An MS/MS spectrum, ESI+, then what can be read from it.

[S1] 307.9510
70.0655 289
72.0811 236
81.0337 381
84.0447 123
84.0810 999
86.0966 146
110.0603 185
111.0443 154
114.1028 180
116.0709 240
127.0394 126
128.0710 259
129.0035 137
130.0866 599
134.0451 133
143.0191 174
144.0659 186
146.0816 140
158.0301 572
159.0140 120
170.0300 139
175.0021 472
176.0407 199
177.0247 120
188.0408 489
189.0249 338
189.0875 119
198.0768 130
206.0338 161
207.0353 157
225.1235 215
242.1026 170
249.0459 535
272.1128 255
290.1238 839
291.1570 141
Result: By mass alone: 86.0966 C5H12N+, 84.0810 C5H10N+, 84.0447 C4H6NO+, 81.0337 C5H5O+, 72.0811 C4H10N+, 70.0655 C4H8N+. Commonly read as 84.0810 (lysine or pipecolate immonium), 70.0655 (proline immonium), though other structures fit. RT 0.2 min.

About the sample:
Species: Homo sapiens
Instrument: Q Exactive
Study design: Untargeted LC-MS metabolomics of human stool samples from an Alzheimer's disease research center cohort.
Run details: material: stool
Dataset: U19 Stanford ADRC Samples
Keywords: metabolomics, stool samples
MassIVE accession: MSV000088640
